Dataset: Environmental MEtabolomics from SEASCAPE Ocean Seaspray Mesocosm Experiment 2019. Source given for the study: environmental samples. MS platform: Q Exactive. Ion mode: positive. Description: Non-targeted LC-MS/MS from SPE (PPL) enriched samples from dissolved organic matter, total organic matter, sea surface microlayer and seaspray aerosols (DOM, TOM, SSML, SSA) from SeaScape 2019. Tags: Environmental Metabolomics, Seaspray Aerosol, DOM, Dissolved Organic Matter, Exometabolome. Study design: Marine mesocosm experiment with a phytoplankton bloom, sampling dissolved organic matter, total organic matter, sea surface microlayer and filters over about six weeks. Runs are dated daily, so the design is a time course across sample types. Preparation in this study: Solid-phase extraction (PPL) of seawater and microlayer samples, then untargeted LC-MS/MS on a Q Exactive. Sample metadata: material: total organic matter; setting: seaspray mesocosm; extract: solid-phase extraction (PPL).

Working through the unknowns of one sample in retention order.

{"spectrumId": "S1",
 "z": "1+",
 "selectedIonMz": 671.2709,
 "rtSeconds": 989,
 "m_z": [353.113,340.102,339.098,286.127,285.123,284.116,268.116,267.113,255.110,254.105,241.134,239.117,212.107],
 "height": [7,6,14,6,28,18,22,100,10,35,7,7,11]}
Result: Fragments: 339.098 C18H15N2O5+, 285.123 C16H17N2O3+, 267.113 C16H15N2O2+. Ion formula probably C36H39N4O9+.

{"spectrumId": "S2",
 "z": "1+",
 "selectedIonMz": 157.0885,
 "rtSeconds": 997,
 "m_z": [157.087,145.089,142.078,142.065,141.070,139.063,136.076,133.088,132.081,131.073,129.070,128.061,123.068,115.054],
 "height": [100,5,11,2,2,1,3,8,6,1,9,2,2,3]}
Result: By mass alone: 142.065 C10H8N+, 141.070 C11H9+, 129.070 C10H9+, 115.054 C9H7+.

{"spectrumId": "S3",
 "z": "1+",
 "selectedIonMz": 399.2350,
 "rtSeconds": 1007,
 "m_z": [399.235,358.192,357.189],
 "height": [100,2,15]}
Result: Neutral losses: C3H6 to 357.189. Ion formula probably C19H36NaO7+.

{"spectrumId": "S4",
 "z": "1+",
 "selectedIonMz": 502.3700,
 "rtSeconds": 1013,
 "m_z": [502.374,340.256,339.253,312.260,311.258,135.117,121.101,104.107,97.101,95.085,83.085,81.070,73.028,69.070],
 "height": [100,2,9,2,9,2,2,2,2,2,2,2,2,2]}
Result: By mass alone: 135.117 C10H15+, 121.101 C9H13+, 95.085 C7H11+, 81.070 C6H9+, 73.028 C3H5O2+.

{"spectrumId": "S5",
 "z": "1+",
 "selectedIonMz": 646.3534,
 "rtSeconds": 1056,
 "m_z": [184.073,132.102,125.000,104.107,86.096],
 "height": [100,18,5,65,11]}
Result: By mass alone: 132.102 C6H14NO2+, 104.107 C5H14NO+, 86.096 C5H12N+. Possible markers: 104.107 (choline).

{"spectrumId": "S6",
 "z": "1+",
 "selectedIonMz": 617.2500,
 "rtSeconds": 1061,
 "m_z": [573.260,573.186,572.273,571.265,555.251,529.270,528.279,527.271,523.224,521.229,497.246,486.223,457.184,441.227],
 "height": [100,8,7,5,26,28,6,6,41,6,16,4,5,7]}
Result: Neutral losses: CO2 to 573.260. Ion formula probably C33H35N4O8+. What was isolated is the M+2 isotope of that ion.

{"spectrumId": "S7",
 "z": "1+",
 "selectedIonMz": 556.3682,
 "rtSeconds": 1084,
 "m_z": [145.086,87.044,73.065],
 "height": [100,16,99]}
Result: Peaks explained: 145.086 C7H13O3+, 87.044 C4H7O2+, 73.065 C4H9O+. C26H54NO11+; most likely C26H50O11 as [M+NH4]+. No structure assigned.

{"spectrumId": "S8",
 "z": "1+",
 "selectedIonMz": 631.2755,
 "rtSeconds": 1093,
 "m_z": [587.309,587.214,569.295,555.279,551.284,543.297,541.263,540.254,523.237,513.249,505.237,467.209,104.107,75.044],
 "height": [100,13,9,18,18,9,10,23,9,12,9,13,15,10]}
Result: By mass alone: 104.107 C5H14NO+, 75.044 C3H7O2+.

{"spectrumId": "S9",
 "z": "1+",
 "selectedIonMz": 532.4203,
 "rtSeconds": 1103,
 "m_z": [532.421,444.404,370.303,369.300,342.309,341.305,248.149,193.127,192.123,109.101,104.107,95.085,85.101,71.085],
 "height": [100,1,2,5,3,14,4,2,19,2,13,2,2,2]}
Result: Ion formula probably C29H58NO7+. The call may need more than this one scan.

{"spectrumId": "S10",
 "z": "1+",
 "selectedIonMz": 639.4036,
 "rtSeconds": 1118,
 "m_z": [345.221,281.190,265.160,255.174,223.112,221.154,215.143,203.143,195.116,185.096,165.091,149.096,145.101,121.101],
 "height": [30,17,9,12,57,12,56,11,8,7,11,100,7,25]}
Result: Assigned ions: 223.112 C16H15O+, 215.143 C15H19O+, 149.096 C10H13O+. Ion formula probably C42H55O5+.

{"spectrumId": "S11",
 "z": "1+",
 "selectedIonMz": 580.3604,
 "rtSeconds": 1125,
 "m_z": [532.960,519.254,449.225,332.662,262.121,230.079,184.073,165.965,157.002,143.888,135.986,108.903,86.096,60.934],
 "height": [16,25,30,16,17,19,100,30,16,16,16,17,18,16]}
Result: Ion formula C28H55NO9P+; adduct and structure open. This scan alone may not settle the call.

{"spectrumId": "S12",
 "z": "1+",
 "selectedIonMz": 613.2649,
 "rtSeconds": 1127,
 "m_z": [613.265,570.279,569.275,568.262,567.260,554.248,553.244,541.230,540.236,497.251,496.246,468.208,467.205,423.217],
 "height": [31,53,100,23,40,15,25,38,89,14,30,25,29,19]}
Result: Neutral losses: CO2 to 569.275, CH2O2 to 567.260, C2H4O2 to 553.244. Fragments: 569.275 C33H37N4O5+, 567.260 C33H35N4O5+. C34H37N4O7+; most likely C34H36N4O7 as [M+H]+. No structure assigned.
Structure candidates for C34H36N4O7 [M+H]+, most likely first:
  COC(=O)CCC1=C(C)C2=NC1=CC1=NC(=CC3=C(O)C(C)(C(=O)O)C(=CC4=NC(=C2)C(C)=C4C)N3)C(C)=C1CCC(=O)OC (in silico): 6%
  CCC1=C(C)C2=CC3=NC(=C(C)C3=C(C)O)C=C3NC(=C(CC(=O)O)C4=NC(=CC1=N2)C(C)=C4C(=O)O)C(CCC(=O)O)C3C (in silico): 4%
  not listed: 90%

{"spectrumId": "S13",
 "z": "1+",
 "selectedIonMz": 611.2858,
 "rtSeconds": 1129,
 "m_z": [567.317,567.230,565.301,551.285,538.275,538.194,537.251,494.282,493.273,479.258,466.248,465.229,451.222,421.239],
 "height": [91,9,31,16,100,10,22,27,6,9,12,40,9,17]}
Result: Neutral losses: C6H10O4 to 465.229. Ion formula C35H39N4O6+; adduct and structure open. This scan alone may not settle the call.

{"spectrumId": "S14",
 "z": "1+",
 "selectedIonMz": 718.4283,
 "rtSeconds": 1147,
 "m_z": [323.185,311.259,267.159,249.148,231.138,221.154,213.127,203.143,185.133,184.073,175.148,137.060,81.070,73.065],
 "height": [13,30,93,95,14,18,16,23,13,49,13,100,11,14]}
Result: Formula candidates: C36H65NO11P+ (score 0.76, explains 96%). If C36H65NO11P+: fragment formulas: 249.148 C15H21O3+, 137.060 C8H9O2+.

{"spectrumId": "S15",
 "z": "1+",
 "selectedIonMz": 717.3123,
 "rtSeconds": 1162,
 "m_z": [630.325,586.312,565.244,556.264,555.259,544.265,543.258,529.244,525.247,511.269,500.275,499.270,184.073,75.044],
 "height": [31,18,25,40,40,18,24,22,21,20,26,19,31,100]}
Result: Neutral losses: C6H10O5 to 555.259. By mass alone: 75.044 C3H7O2+. Formula candidates: C39H49N4O5S2+ (score 0.25, explains 100%).

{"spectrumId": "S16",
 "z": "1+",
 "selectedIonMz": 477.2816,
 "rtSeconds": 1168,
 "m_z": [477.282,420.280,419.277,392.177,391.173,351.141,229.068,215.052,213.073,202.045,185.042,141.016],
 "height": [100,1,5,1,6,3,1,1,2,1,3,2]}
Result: Peaks explained: 419.277 C23H40NaO5+, 391.173 C19H28NaO7+, 185.042 C6H10NaO5+. C25H42NaO7+; most likely C25H42O7 as [M+Na]+. No structure assigned. Likely class: Benzene and substituted derivatives.

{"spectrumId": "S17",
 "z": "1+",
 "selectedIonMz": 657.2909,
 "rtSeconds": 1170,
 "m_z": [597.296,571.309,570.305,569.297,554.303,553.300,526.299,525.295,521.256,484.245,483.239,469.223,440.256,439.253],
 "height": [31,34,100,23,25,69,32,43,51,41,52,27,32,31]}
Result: No confident match or formula.

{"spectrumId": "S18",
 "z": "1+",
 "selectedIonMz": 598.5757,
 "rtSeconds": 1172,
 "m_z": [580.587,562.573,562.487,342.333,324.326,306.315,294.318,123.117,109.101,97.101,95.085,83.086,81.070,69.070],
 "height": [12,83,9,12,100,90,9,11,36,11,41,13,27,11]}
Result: Main product ions: 324.326 C21H42NO+, 306.315 C21H40N+, 109.101 C8H13+, 95.085 C7H11+, 83.086 C6H11+, 81.070 C6H9+. Likely the lipid Cer 37:0;O3 (C37H75NO4, [M+H]+).

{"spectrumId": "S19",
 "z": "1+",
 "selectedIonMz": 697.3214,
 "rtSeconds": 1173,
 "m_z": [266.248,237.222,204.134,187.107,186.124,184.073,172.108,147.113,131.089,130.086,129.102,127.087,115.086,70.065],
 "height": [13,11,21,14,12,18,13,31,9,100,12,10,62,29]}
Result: By mass alone: 172.108 C7H14N3O2+, 147.113 C6H15N2O2+, 130.086 C6H12NO2+, 115.086 C5H11N2O+, 70.065 C4H8N+. Possible markers: 70.065 (proline immonium).

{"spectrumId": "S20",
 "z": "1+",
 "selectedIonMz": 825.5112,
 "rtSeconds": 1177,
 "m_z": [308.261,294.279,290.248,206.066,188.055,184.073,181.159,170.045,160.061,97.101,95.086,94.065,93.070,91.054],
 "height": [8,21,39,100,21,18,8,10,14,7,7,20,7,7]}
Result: C44H69N6O9+; most likely C44H68N6O9 as [M+H]+. No structure assigned. This ion alone may not settle the call.

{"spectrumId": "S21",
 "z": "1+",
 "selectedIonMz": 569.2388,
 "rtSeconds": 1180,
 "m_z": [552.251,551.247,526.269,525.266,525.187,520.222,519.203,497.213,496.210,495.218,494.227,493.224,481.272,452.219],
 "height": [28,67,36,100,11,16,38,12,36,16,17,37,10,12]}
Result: Ion formula C32H33N4O6+; adduct and structure open. This scan alone may not settle the call.

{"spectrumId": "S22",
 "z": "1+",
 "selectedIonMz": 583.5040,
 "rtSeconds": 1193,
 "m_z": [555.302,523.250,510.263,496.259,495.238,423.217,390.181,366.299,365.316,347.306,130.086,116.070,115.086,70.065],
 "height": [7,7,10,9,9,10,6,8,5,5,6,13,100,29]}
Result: Main product ions: 365.316 C22H41N2O2+, 130.086 C6H12NO2+, 116.070 C5H10NO2+, 115.086 C5H11N2O+, 70.065 C4H8N+. [M+H]+ of C34H66N2O5; a weak lead is 5-amino-2-(9-dodecanoyloxyheptadecanoylamino)pentanoic acid, CCCCCCCCCCCC(=O)OC(CCCCCCCC)CCCCCCCC(=O)NC(CCCN)C(=O)O or something close to it.
Structure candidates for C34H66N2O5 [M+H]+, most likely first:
  5-amino-2-(9-dodecanoyloxyheptadecanoylamino)pentanoic acid, CCCCCCCCCCCC(=O)OC(CCCCCCCC)CCCCCCCC(=O)NC(CCCN)C(=O)O: 5%
  5-amino-2-(8-tridecanoyloxyhexadecanoylamino)pentanoic acid, CCCCCCCCCCCCC(=O)OC(CCCCCCCC)CCCCCCC(=O)NC(CCCN)C(=O)O: 5%
  5-amino-2-(9-decanoyloxynonadecanoylamino)pentanoic acid, CCCCCCCCCCC(CCCCCCCC(=O)NC(CCCN)C(=O)O)OC(=O)CCCCCCCCC: 5%
  5-amino-2-(9-undecanoyloxyoctadecanoylamino)pentanoic acid, CCCCCCCCCCC(=O)OC(CCCCCCCCC)CCCCCCCC(=O)NC(CCCN)C(=O)O: 4%
  not listed: 81%

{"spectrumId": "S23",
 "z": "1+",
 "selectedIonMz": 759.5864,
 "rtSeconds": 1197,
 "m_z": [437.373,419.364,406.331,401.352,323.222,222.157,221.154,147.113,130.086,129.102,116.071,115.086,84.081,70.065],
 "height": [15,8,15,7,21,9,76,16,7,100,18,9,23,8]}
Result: By mass alone: 147.113 C6H15N2O2+, 129.102 C6H13N2O+, 116.071 C5H10NO2+, 115.086 C5H11N2O+, 84.081 C5H10N+. Possible markers: 84.081 (lysine or pipecolate immonium). Formula candidates: C45H79N2O7+ (score 0.09, explains 100%).

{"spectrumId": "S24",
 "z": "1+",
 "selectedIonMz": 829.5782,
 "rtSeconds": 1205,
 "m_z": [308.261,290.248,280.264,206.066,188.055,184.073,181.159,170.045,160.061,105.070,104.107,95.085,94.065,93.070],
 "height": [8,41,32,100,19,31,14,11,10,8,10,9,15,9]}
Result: By mass alone: 170.045 C7H8NO4+, 160.061 C6H10NO4+, 104.107 C5H14NO+, 94.065 C6H8N+, 93.070 C7H9+.

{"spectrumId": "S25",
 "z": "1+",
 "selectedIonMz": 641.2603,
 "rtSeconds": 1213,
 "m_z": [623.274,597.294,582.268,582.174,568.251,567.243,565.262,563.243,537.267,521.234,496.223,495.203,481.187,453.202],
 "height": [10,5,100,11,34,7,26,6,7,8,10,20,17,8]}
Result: Neutral losses: C6H10O4 to 495.203. Ion formula probably C35H37N4O8+. This scan alone may not settle the call.

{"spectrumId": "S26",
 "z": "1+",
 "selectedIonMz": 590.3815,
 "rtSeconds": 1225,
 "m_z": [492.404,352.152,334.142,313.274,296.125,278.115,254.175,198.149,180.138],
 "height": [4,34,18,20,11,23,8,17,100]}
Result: Formula candidates: C30H57NO8P+ (score 0.42, explains 90%).

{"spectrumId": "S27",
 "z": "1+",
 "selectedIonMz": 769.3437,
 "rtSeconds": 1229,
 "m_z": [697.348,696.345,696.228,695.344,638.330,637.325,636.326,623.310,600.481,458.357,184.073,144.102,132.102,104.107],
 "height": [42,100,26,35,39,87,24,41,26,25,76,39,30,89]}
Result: Neutral losses: C2H2O3 to 695.344. By mass alone: 144.102 C7H14NO2+, 132.102 C6H14NO2+, 104.107 C5H14NO+. Possible markers: 104.107 (choline).

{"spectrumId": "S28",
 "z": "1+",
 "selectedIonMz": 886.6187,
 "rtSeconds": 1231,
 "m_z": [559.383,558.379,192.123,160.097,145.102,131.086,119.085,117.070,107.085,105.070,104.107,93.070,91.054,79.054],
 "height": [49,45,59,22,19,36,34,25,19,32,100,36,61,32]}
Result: Main product ions: 192.123 C8H18NO4+, 104.107 C5H14NO+, 91.054 C7H7+. Ion formula probably C55H84NO8+.

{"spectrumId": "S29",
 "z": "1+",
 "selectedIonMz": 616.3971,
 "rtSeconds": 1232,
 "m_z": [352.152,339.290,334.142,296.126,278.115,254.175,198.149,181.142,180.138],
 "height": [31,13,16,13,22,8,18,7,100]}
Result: Formula candidates: C32H59NO8P+ (score 0.46, explains 87%).
